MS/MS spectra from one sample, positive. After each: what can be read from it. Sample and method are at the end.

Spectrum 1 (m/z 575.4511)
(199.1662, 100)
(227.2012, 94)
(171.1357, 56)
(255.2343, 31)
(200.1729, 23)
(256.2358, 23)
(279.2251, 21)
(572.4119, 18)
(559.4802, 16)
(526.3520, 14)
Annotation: Best ion formula, uncertain: C32H63O8+. This scan alone may not settle the call. Much of the strong signal is not assigned to this ion. Observed at 8.8 min.

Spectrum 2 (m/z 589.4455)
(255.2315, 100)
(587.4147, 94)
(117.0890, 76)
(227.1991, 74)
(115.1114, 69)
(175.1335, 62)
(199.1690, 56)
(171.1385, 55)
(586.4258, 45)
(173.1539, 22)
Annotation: Best ion formula, uncertain: C36H61O6+. Observed at 8.8 min.
Fragment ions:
  115.1114: C7H15O+
  171.1385: C10H19O2+
  173.1539: C10H21O2+
  175.1335: C9H19O3+
  199.1690: C12H23O2+
  227.1991: C14H27O2+
  255.2315: C16H31O2+

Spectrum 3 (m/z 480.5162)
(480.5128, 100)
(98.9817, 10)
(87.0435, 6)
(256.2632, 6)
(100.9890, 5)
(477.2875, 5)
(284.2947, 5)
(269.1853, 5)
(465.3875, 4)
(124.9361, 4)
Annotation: Best ion formula, uncertain: C32H66NO+. This scan alone may not settle the call. Observed at 9.5 min.

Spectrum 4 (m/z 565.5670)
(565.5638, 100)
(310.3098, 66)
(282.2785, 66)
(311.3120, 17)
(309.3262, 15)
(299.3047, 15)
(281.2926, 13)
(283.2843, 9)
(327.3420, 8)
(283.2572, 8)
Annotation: Tentatively N-[2-(hexadecanoylamino)ethyl]octadecanamide, CCCCCCCCCCCCCCCCCC(=O)NCCNC(=O)CCCCCCCCCCCCCCC or a related isomer (C36H72N2O2, [M+H]+). This scan alone may not settle the call. Observed at 8.9 min.
Chance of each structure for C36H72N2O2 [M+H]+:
  0.67 N-[2-(hexadecanoylamino)ethyl]octadecanamide, CCCCCCCCCCCCCCCCCC(=O)NCCNC(=O)CCCCCCCCCCCCCCC
  0.33 other
Fragment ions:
  282.2785: C18H36NO+
  299.3047: C18H39N2O+
  309.3262: C20H41N2+
  310.3098: C20H40NO+
  565.5638: C36H73N2O2+ (precursor)

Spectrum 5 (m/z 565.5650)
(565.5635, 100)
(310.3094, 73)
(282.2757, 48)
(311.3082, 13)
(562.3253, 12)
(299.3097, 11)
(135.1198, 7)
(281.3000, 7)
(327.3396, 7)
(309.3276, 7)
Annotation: C36H73N2O2+; most likely C36H72N2O2 as [M+H]+. No structure assigned. Observed at 8.9 min.

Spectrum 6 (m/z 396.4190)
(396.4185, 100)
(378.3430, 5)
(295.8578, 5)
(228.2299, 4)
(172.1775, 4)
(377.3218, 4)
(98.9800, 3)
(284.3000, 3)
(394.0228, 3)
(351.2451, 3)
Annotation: Best ion formula, uncertain: C26H54NO+. This scan alone may not settle the call. Observed at 9.4 min.

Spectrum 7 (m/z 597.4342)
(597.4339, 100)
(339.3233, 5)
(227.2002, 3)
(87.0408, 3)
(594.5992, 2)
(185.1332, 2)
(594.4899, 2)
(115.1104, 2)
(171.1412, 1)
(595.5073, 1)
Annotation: Best ion formula, uncertain: C32H62NaO8+. Another ion of the same compound would help confirm this. Observed at 8.7 min.

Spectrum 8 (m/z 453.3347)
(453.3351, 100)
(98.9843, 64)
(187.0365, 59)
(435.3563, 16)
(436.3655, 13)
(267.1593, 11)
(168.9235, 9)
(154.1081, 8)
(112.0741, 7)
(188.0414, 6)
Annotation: The ion is C30H45O3+. This scan alone may not settle the call. Much of the strong signal is not assigned to this ion. Observed at 9.2 min.

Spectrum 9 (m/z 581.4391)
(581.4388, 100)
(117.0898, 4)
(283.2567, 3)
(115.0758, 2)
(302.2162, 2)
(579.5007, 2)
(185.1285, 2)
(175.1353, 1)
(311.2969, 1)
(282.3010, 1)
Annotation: Best ion formula, uncertain: C32H62NaO7+. Another ion of the same compound would help confirm this. Observed at 9.2 min.

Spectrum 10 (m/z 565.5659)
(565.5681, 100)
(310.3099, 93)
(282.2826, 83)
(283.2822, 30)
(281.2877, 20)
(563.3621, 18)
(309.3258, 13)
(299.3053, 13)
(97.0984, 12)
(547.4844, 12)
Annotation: Best ion formula, uncertain: C36H73N2O2+. Observed at 8.9 min.

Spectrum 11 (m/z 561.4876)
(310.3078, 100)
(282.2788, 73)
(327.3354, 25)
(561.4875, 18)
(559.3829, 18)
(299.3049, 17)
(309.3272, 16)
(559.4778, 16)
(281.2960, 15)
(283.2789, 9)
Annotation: Best ion formula, uncertain: C36H65O4+. This scan alone may not settle the call. Much of the strong signal is not assigned to this ion. Observed at 9.0 min.

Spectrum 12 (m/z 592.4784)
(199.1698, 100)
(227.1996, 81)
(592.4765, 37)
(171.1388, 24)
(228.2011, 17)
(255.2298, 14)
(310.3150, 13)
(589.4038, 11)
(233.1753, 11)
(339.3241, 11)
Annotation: Best ion formula, uncertain: C32H66NO8+. Another ion of the same compound would help confirm this. Observed at 8.7 min.
Fragment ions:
  199.1698: C12H23O2+
  227.1996: C14H27O2+
  233.1753: C12H25O4+
  255.2298: C16H31O2+
  339.3241: C22H43O2+
  592.4765: C32H66NO8+ (precursor)

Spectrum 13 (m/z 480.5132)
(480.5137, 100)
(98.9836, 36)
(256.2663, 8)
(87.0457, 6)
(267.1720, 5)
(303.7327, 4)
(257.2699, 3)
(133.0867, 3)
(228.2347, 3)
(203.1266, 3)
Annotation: Best ion formula, uncertain: C32H66NO+. This scan alone may not settle the call. Observed at 9.5 min.

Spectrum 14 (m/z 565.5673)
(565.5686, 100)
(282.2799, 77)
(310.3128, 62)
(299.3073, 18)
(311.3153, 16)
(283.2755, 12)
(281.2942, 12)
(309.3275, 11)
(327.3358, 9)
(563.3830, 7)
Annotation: C36H73N2O2+; most likely C36H72N2O2 as [M+H]+. No structure assigned. This scan alone may not settle the call. Observed at 8.9 min.
Chance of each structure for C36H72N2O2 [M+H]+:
  0.15 N-[2-(hexadecanoylamino)ethyl]octadecanamide, CCCCCCCCCCCCCCCCCC(=O)NCCNC(=O)CCCCCCCCCCCCCCC
  0.09 N-[4-(hexadecanoylamino)butyl]hexadecanamide, CCCCCCCCCCCCCCCC(=O)NCCCCNC(=O)CCCCCCCCCCCCCCC
  0.76 other
Fragment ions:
  281.2942: C18H37N2+
  282.2799: C18H36NO+
  283.2755: C17H35N2O+
  309.3275: C20H41N2+
  327.3358: C20H43N2O+
  565.5686: C36H73N2O2+ (precursor)

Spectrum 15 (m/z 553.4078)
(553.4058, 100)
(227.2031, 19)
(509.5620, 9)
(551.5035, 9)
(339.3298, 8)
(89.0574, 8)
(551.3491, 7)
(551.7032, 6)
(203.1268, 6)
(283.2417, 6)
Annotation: Best ion formula, uncertain: C30H58NaO7+. This scan alone may not settle the call. Observed at 8.8 min.

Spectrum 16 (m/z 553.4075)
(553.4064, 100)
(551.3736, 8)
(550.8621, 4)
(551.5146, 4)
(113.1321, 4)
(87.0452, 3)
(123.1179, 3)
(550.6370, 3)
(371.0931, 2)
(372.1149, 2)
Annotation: Best ion formula, uncertain: C30H58NaO7+. This scan alone may not settle the call. Observed at 8.8 min.

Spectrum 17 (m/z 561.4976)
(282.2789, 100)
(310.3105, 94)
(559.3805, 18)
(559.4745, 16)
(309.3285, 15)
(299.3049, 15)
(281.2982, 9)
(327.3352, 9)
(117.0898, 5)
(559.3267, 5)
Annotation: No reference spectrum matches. Ranked ion formulas (unconfirmed): C35H65N2O3+, score 0.44. Observed at 9.0 min.

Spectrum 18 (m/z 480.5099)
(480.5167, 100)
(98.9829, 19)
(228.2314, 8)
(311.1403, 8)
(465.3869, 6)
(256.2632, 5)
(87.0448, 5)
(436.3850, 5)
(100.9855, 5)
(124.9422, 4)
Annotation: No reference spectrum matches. No confident formula. Low-mass fragments fit 87.0448 C4H7O2+. Observed at 9.6 min.

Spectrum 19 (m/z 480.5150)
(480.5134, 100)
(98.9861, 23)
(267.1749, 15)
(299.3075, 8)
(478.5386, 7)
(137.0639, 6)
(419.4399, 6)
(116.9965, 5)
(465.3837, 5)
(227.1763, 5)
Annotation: Best ion formula, uncertain: C32H66NO+. This scan alone may not settle the call. Observed at 9.4 min.

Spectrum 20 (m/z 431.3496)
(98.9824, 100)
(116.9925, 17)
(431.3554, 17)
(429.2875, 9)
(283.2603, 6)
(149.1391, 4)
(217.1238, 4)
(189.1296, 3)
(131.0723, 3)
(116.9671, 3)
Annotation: Best ion formula, uncertain: C28H47O3+. This scan alone may not settle the call. Much of the strong signal is not assigned to this ion. Observed at 9.0 min.

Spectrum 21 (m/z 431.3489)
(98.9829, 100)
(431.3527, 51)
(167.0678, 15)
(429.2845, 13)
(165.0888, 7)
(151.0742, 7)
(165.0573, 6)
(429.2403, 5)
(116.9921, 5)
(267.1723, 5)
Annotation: Best ion formula, uncertain: C28H47O3+. This scan alone may not settle the call. Much of the strong signal is not assigned to this ion. Observed at 9.2 min.

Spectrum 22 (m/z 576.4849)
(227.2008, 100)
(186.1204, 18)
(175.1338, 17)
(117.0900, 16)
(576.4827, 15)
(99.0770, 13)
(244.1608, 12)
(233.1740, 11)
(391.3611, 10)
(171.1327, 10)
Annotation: C32H66NO7+; most likely C32H62O7 as [M+NH4]+. No structure assigned. This scan alone may not settle the call. Observed at 9.2 min.
Chance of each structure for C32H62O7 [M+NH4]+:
  0.24 CCCCCCCCCCCC(=O)OCCOCCOCCOCCOC(=O)CCCCCCCCCCC
  0.76 other
Fragment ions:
  117.0900: C6H13O2+
  227.2008: C14H27O2+
  233.1740: C12H25O4+
  576.4827: C32H66NO7+ (precursor)

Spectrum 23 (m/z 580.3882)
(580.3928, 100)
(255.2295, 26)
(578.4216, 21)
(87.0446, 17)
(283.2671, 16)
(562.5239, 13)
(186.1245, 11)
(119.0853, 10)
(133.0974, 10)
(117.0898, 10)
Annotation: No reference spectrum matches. No confident formula. Low-mass fragments fit 119.0853 C9H11+, 87.0446 C4H7O2+. Observed at 9.2 min.

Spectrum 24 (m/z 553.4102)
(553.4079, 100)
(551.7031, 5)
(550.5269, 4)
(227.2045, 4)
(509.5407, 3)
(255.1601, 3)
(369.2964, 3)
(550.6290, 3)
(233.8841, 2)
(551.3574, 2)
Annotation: Best ion formula, uncertain: C30H58NaO7+. This scan alone may not settle the call. Observed at 8.8 min.

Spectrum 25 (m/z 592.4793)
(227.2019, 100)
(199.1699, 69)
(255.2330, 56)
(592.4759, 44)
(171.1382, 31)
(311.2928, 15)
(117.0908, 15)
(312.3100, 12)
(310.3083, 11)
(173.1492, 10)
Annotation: Best ion formula, uncertain: C32H66NO8+. Another ion of the same compound would help confirm this. Observed at 8.7 min.

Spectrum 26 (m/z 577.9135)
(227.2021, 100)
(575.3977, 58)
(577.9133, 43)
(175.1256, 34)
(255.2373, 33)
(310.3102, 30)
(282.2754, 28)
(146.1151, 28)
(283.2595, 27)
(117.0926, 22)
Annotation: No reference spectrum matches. No confident formula. Observed at 9.1 min.

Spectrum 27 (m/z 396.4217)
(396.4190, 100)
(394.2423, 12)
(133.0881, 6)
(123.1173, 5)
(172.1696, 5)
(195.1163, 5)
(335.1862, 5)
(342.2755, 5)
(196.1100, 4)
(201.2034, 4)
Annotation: Best ion formula, uncertain: C26H54NO+. This scan alone may not settle the call. Observed at 9.4 min.

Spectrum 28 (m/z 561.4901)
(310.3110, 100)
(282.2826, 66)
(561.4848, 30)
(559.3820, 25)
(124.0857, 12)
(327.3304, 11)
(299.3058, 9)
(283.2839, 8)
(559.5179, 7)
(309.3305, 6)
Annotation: Best ion formula, uncertain: C36H65O4+. This scan alone may not settle the call. Much of the strong signal is not assigned to this ion. Observed at 9.1 min.

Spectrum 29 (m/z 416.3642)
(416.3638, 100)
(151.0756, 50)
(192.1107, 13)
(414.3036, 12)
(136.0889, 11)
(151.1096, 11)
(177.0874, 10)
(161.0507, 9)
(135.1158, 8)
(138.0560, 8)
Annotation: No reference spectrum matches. No confident formula. Low-mass fragments fit 135.1158 C10H15+. Observed at 9.4 min.

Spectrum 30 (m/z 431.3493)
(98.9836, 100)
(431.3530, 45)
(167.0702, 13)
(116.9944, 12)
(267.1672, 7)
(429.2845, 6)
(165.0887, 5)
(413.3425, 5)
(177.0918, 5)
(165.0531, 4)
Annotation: Best ion formula, uncertain: C28H47O3+. This scan alone may not settle the call. Much of the strong signal is not assigned to this ion. Observed at 9.2 min.

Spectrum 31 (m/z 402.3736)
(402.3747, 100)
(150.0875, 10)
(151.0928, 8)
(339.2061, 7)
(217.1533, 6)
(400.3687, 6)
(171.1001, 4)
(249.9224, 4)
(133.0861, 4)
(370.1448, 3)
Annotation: Best ion formula, uncertain: C27H48NO+. This scan alone may not settle the call. Observed at 9.1 min.

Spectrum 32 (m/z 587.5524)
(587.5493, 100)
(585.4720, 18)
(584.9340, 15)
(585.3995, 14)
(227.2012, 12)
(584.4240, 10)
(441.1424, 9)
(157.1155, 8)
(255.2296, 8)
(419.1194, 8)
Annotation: Best ion formula, uncertain: C36H72N2NaO2+. Another ion of the same compound would help confirm this. Observed at 9.1 min.

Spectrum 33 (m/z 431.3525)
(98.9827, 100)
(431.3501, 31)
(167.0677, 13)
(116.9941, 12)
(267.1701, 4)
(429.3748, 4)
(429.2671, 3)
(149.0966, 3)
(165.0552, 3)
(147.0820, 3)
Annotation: Best ion formula, uncertain: C28H47O3+. This scan alone may not settle the call. Much of the strong signal is not assigned to this ion. Observed at 9.2 min.

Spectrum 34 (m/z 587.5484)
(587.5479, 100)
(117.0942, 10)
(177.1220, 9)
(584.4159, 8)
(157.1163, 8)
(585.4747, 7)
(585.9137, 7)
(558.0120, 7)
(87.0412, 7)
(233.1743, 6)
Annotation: Best ion formula, uncertain: C36H72N2NaO2+. Another ion of the same compound would help confirm this. Observed at 9.0 min.

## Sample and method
Organism or sample type: Homo sapiens
Mass spectrometer: maXis impact HD
This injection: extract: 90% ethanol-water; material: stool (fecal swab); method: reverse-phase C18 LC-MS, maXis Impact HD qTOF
Study: American Gut Phase 1 - Metabolomics
Accession: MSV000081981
